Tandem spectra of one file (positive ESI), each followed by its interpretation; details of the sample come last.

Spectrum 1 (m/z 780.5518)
strong (>30%): 184.074 [C5H15NO4P+]
medium (5-30%): 59.939 97.103 [C7H13+] 117.091 [C6H13O2+] 144.043 146.980 166.064 185.080 [C9H13O4+] 256.822 264.269 [C18H34N+] 369.767 404.138 419.319 420.052 420.769 421.282 426.715 459.311 575.502 [C37H67O4+] 575.550 597.492 598.538 603.520 612.297 721.476 [C41H70O8P+ loss of C3H9N] 776.621 777.707 780.554 [C44H79NO8P+ precursor]
Best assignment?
Probably PC 36:5, C44H78NO8P, as [M+H]+. (p = 0.79). Observed at 9.3 min.

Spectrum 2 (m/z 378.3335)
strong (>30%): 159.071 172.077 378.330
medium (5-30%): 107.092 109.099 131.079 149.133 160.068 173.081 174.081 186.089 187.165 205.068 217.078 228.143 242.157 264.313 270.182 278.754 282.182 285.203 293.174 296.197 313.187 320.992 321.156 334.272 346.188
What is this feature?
Small ions: 149.133 C11H17+. Observed at 8.4 min.

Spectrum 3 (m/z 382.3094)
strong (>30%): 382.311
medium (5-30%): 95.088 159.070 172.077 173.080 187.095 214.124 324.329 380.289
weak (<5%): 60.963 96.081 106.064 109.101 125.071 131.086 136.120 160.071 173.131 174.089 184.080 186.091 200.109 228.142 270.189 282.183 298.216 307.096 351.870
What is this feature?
Ion formula probably C26H40NO+. Observed at 8.8 min.

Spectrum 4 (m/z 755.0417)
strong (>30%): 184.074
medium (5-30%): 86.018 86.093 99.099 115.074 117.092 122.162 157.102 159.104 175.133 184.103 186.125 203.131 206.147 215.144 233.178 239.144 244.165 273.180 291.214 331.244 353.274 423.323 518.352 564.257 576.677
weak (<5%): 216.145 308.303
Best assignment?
Small ions: 157.102 C12H13+, 117.092 C6H13O2+. Observed at 9.6 min.

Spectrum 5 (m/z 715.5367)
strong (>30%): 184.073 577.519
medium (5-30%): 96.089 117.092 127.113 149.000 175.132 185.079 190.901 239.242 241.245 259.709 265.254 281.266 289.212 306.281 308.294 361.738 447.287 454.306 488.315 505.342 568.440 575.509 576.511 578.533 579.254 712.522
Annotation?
Small ions: 117.092 C6H13O2+. Observed at 9.4 min.

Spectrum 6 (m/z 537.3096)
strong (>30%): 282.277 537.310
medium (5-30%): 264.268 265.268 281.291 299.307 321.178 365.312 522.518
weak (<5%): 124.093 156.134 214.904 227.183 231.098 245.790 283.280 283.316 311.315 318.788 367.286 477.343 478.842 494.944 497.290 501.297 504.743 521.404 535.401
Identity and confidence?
Ion formula probably C33H42N2NaO3+. Another ion of the same compound would help confirm this. Observed at 9.5 min.

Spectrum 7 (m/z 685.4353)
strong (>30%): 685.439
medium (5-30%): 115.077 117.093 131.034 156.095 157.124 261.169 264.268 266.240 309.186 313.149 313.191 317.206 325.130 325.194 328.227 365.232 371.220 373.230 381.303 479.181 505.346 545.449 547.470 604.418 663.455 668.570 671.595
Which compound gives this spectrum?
Composition C42H63NaO4P+; not identified further. Another ion of the same compound would help confirm this. Some main peaks are unassigned, so the spectrum may be mixed. Observed at 9.2 min.

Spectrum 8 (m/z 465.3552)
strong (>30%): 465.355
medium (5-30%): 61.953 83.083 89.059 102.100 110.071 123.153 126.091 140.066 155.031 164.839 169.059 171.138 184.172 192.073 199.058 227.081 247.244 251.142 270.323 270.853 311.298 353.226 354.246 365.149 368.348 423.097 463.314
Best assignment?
Small ions: 89.059 C4H9O2+. Often a marker: 89.059 (polyethylene glycol unit); isomers are possible. Observed at 8.5 min.

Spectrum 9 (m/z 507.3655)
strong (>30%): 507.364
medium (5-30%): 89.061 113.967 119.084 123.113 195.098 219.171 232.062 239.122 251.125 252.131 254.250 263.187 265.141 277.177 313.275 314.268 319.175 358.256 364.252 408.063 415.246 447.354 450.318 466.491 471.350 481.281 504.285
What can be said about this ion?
Ion formula probably C28H52NaO6+. The call may need more than this one scan. Observed at 9.7 min.

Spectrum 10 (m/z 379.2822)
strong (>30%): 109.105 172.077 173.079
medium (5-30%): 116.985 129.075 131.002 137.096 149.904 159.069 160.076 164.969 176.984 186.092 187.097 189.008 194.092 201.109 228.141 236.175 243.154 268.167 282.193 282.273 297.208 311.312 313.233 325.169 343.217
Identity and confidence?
Composition C21H40NaO4+; not identified further. Another ion of the same compound would help confirm this. Some main peaks are unassigned, so the spectrum may be mixed. Observed at 8.4 min.

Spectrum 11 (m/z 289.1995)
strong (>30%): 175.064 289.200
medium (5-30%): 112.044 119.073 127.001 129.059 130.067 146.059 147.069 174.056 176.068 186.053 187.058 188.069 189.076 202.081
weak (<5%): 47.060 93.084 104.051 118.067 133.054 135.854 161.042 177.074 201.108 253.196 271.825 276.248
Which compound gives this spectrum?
Ion formula probably C18H26NO2+. The selected precursor is its M+1 isotope peak. (p = 0.58). Observed at 9.1 min.

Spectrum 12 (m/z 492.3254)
strong (>30%): 251.047 [C12H12O4P+] 307.110 [C16H20O4P+ loss of C12H27N] 308.117 363.174 [C20H28O4P+ loss of C8H19N] 364.173
medium (5-30%): 95.086 [C7H11+] 165.061 193.162 200.959 211.078 212.145 [C15H18N+] 219.168 249.086 252.050 279.229 292.066 306.098 306.341 310.243 318.920 348.174 [C19H27NO3P+ loss of C9H20O] 361.349 [C25H45O+ loss of C3H2NO3P] 366.175 366.358 377.274 419.234 [C24H36O4P+ loss of C4H11N] 420.228 [C23H35NO4P+ loss of C5H12] 489.309
Identity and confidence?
Ion formula probably C28H47NO4P+. Another ion of the same compound would help confirm this. (p = 0.82). Observed at 8.2 min.

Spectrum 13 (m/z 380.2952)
strong (>30%): 159.067 172.076 [C11H10NO+] 380.296 [C26H38NO+ precursor]
medium (5-30%): 48.019 80.991 125.000 130.927 157.092 160.073 168.189 173.082 174.095 184.077 [C12H10NO+ loss of C14H28] 184.998 185.079 186.090 [C12H12NO+ loss of C14H26] 198.089 200.105 [C13H14NO+ loss of C13H24] 213.119 228.136 242.154 [C16H20NO+ loss of C10H18] 256.164 270.188 283.193 296.205 308.199 [C21H26NO+ loss of C5H12] 310.226 323.223
Annotation?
Ion formula probably C26H38NO+. (p = 0.60). Observed at 8.2 min.

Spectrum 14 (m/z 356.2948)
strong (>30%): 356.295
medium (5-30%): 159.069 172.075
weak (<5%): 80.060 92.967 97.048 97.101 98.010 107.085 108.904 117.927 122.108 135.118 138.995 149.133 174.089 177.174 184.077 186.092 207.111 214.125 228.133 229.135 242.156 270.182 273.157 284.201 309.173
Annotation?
Ion formula probably C24H38NO+. Observed at 8.7 min.

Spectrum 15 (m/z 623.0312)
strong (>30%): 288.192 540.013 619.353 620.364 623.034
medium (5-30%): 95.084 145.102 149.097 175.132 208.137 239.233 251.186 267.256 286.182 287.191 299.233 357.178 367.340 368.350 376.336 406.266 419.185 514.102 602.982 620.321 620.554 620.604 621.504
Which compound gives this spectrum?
Small ions: 149.097 C10H13O+, 145.102 C11H13+. Observed at 9.9 min.

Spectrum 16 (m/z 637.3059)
strong (>30%): 393.088 [C15H23O8P2+] 525.182 [C25H35O8P2+ loss of C8H16] 581.242 [C29H43O8P2+ loss of C4H8] 582.249
medium (5-30%): 83.051 147.116 [C11H15+] 175.014 189.166 227.048 264.271 295.107 [C8H25O7P2+] 337.024 338.024 394.086 469.120 [C21H27O8P2+ loss of C12H24] 526.180 637.306 [C33H51O8P2+ precursor]
weak (<5%): 84.070 163.012 205.977 222.038 278.768 339.293 370.122 394.152 583.248 584.265 634.442
Which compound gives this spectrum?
Ion formula probably C33H51O8P2+. (p = 0.58). Observed at 8.7 min.
Possible structures for C33H50O8P2 [M+H]+ (probability): 47% CC(C)(C)c1ccc(OP2(=O)OCC3(CO2)COP(=O)(Oc2ccc(C(C)(C)C)cc2C(C)(C)C)OC3)c(C(C)(C)C)c1; 53% other

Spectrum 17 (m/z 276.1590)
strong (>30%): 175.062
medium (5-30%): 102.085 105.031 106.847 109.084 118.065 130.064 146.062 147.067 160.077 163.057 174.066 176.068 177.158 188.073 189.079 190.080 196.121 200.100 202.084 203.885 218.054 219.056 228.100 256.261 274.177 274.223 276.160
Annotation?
Ion C16H22NO3+, likely [M+H]+ of C16H21NO3; structure open. Observed at 9.5 min.

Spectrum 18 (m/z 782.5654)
strong (>30%): 184.074 [C5H15NO4P+]
medium (5-30%): 185.076 311.294 [C20H39O2+] 780.546 782.565 [C44H81NO8P+ precursor]
weak (<5%): 63.899 86.096 125.002 146.983 175.111 177.958 183.950 186.081 198.870 200.961 239.239 340.134 351.244 425.237 429.268 443.289 469.001 544.502 597.481 601.518 643.612 723.477 762.607
Identity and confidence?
Ion C44H81NO8P+, likely [M+H]+ of C44H80NO8P; structure open. Class: Glycerophospholipids. (p = 0.75). Observed at 9.4 min.

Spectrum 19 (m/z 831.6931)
strong (>30%): 184.075
medium (5-30%): 185.075 256.959 689.651 831.695 [C47H96N2O7P+ precursor]
weak (<5%): 70.100 183.859 191.096 221.145 264.268 280.970 577.514 597.465 618.620 [C41H80NO2+] 647.294 688.652 690.650 770.473 776.590
Annotation?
Ion C47H96N2O7P+, likely [M+H]+ of C47H95N2O7P; structure open. (p = 0.75). Observed at 9.0 min.

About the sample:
Source given for the study: Homo sapiens
Acquired on: maXis
Preparation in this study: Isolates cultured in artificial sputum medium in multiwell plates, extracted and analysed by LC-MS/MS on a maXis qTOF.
Material: culture
Medium: artificial sputum medium
Study: CF Strains ASM Media
Repository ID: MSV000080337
